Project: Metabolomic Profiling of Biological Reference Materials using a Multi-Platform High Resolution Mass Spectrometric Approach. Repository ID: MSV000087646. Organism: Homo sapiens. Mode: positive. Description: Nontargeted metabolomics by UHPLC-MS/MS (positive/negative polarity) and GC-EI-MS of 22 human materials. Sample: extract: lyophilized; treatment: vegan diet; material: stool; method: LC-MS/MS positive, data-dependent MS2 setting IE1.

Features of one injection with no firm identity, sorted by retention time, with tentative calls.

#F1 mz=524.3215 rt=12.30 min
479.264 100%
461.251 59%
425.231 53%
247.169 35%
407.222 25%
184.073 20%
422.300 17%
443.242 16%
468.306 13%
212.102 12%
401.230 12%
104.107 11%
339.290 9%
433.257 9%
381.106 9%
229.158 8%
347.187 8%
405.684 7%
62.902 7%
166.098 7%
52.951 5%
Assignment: Mass differences fit C2H7N to 479.264. By mass alone: 166.098 C8H12N3O+, 104.107 C5H14NO+.

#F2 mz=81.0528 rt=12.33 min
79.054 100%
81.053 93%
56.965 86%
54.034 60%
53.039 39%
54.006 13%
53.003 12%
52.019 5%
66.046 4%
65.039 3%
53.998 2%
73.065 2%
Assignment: No annotation.

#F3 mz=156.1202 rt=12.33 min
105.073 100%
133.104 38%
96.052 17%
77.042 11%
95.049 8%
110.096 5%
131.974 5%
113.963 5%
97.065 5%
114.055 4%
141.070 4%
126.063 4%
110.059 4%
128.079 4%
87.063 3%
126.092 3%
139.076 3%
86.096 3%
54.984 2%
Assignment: Unassigned.

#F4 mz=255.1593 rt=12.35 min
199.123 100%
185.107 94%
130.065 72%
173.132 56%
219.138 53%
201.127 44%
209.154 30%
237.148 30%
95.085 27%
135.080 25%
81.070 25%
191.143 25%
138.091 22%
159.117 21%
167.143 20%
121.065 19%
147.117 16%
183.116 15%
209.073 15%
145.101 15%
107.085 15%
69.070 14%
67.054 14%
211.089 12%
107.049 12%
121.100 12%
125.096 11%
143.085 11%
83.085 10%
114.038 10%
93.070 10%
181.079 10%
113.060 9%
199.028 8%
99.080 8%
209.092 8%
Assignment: Tentative composition C14H23O4+.
Assigned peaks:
  67.054: C5H7+
  69.070: C5H9+
  81.070: C6H9+
  83.085: C6H11+
  93.070: C7H9+
  95.085: C7H11+
  99.080: C6H11O+
  107.049: C7H7O+
  107.085: C8H11+
  113.060: C6H9O2+
  121.065: C8H9O+
  121.100: C9H13+
  125.096: C8H13O+
  135.080: C9H11O+
  143.085: C11H11+
  145.101: C11H13+
  147.117: C11H15+
  159.117: C12H15+ (loss of C2H8O4)
  167.143: C11H19O+ (loss of C3H4O3)
  173.132: C13H17+ (loss of CH6O4)
  183.116: C14H15+ (loss of H8O4)
  191.143: C13H19O+ (loss of CH2O2 + H2O)
  201.127: C14H17O+ (loss of 3 H2O)
  209.154: C13H21O2+ (loss of CH2O2)
  219.138: C14H19O2+ (loss of 2 H2O)
  237.148: C14H21O3+ (loss of H2O)

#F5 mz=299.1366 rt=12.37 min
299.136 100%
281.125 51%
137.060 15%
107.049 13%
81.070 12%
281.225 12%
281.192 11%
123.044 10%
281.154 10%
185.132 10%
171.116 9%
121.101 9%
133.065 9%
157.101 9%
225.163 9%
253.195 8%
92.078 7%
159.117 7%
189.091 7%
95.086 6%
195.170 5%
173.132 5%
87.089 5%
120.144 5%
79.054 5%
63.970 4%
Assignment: Tentative composition C15H20N2NaO3+. A better scan would help confirm this.
Assigned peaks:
  79.054: C6H7+
  81.070: C6H9+
  95.086: C7H11+
  107.049: C7H7O+
  121.101: C9H13+
  123.044: C7H7O2+
  133.065: C9H9O+
  137.060: C8H9O2+
  157.101: C12H13+
  159.117: C12H15+
  171.116: C13H15+
  173.132: C13H17+
  185.132: C14H17+
  189.091: C12H13O2+
  281.125: C15H18N2NaO2+ (loss of H2O)
  299.136: C15H20N2NaO3+ (precursor)

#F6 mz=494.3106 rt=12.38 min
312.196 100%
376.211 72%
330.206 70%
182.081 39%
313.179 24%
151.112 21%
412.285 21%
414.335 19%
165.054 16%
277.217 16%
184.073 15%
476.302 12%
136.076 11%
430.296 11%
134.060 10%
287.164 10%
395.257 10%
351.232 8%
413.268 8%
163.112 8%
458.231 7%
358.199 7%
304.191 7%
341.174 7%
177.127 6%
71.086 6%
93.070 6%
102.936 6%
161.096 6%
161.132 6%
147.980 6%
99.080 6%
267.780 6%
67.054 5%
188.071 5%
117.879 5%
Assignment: Tentative composition C27H44NO7+.
Assigned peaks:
  67.054: C5H7+
  71.086: C5H11+
  93.070: C7H9+
  99.080: C6H11O+
  134.060: C8H8NO+
  136.076: C8H10NO+
  151.112: C10H15O+
  161.096: C11H13O+
  161.132: C12H17+
  163.112: C11H15O+
  165.054: C9H9O3+
  177.127: C12H17O+
  182.081: C9H12NO3+
  184.073: C9H12O4+•
  188.071: C11H10NO2+
  277.217: C18H29O2+
  287.164: C18H23O3+
  304.191: C18H26NO3+
  330.206: C20H28NO3+
  351.232: C24H31O2+
  376.211: C21H30NO5+
  395.257: C26H35O3+ (loss of CH9NO4)
  412.285: C26H38NO3+ (loss of CH6O4)
  413.268: C26H37O4+ (loss of CH7NO3)
  430.296: C26H40NO4+ (loss of CH2O2 + H2O)
  476.302: C27H42NO6+ (loss of H2O)

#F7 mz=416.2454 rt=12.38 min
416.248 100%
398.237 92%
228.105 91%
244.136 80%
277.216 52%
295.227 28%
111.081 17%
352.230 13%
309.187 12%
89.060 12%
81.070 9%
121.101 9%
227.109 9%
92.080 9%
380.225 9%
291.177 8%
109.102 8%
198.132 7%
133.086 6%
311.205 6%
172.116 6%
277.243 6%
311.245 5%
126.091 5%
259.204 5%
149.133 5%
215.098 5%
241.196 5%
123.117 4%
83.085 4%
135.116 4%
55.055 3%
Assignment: Mass differences fit CH2O2 + H2O to 352.230. Ranked ion formulas (unconfirmed): C21H38NO5S+, score 0.87. Top candidate: [M+H]+ of C21H37NO5S. Assuming C21H38NO5S+: fragments: 398.237 C21H36NO4S+, 380.225 C21H34NO3S+, 352.230 C20H34NO2S+, 311.205 C18H31O2S+, 309.187 C18H29O2S+, 295.227 C18H31O3+, 291.177 C18H27OS+, 277.216 C18H29O2+, 244.136 C12H22NO2S+, 241.196 C18H25+, 228.105 C11H18NO2S+, 227.109 C12H19O2S+, 198.132 C11H20NS+, 172.116 C9H18NS+, 149.133 C11H17+, 126.091 C7H12NO+, 123.117 C9H15+, 121.101 C9H13+, 111.081 C7H11O+, 109.102 C8H13+, 83.085 C6H11+, 81.070 C6H9+.

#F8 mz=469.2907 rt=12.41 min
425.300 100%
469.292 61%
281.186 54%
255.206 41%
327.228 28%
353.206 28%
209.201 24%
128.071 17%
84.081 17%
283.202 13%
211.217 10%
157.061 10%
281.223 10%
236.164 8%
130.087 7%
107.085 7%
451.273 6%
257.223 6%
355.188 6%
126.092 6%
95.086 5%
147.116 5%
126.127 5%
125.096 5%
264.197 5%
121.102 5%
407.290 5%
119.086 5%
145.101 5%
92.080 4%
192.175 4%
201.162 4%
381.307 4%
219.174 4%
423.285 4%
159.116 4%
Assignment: Tentative composition C24H41N2O7+.
Assigned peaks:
  84.081: C5H10N+
  95.086: C7H11+
  107.085: C8H11+
  119.086: C9H11+
  121.102: C9H13+
  125.096: C8H13O+
  126.092: C7H12NO+
  126.127: C8H16N+
  128.071: C6H10NO2+
  130.087: C6H12NO2+
  145.101: C11H13+
  147.116: C11H15+
  157.061: C6H9N2O3+
  159.116: C12H15+
  192.175: C13H22N+
  209.201: C13H25N2+
  211.217: C13H27N2+
  219.174: C15H23O+
  236.164: C14H22NO2+
  255.206: C14H27N2O2+
  257.223: C14H29N2O2+
  281.186: C15H25N2O3+
  281.223: C16H29N2O2+
  283.202: C15H27N2O3+
  327.228: C17H31N2O4+
  353.206: C18H29N2O5+
  355.188: C17H27N2O6+
  407.290: C23H39N2O4+ (loss of CH2O3)
  423.285: C23H39N2O5+ (loss of CH2O2)
  425.300: C23H41N2O5+ (loss of CO2)
  469.292: C24H41N2O7+ (precursor)

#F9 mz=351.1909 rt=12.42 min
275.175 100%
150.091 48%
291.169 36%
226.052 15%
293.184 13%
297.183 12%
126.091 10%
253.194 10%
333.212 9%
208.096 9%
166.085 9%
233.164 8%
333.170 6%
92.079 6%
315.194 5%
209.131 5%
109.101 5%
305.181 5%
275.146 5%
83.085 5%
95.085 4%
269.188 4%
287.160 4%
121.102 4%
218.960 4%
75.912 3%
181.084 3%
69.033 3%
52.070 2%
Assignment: Tentative composition C18H27N2O5+.
Assigned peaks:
  83.085: C6H11+
  95.085: C7H11+
  109.101: C8H13+
  126.091: C7H12NO+
  150.091: C9H12NO+
  166.085: C9H12NO2+
  208.096: C11H14NO3+
  233.164: C14H21N2O+
  275.175: C16H23N2O2+ (loss of C2H4O3)
  291.169: C16H23N2O3+ (loss of C2H4O2)

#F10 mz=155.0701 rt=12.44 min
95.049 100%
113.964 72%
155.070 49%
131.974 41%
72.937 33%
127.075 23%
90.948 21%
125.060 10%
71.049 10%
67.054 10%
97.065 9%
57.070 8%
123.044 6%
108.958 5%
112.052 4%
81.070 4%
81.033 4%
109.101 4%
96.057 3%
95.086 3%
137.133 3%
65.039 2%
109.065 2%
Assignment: Composition C8H11O3+; not identified further.

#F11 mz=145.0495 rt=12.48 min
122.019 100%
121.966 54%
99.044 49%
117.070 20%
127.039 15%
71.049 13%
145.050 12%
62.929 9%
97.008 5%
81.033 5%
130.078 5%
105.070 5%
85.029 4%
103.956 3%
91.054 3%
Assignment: Composition C6H9O4+; not identified further.

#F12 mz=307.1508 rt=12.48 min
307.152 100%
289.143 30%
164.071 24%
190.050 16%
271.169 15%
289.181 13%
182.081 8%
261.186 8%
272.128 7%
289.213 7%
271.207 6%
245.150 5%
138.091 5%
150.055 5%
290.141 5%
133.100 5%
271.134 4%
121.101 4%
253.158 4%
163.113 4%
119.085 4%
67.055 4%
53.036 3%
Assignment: Tentative composition C15H24NaO5+. This ion alone may not settle the call.

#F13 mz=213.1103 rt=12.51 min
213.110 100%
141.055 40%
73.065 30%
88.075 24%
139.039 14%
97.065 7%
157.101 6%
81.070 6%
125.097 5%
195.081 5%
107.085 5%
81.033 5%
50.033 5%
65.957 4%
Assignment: By mass alone: 141.055 C7H9O3+, 139.039 C7H7O3+, 97.065 C6H9O+, 88.075 C4H10NO+, 81.070 C6H9+, 81.033 C5H5O+, 73.065 C4H9O+.

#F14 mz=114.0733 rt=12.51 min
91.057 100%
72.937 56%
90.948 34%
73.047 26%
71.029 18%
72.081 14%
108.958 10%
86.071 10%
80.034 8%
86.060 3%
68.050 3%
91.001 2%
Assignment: Not annotated.

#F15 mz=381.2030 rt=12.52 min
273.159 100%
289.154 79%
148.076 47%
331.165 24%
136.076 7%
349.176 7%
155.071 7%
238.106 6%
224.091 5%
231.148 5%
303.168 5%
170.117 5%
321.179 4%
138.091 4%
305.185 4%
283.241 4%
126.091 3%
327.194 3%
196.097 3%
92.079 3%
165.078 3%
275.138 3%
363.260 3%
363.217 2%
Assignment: By mass alone: 155.071 C8H11O3+, 136.076 C8H10NO+.

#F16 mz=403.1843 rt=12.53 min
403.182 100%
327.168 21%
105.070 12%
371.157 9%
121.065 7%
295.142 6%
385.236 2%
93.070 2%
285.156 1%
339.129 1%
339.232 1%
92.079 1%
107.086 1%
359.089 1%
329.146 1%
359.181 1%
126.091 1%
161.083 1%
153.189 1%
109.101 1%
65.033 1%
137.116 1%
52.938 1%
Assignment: Mass differences fit CH4O to 371.157. By mass alone: 121.065 C8H9O+, 107.086 C8H11+, 105.070 C8H9+, 93.070 C7H9+.
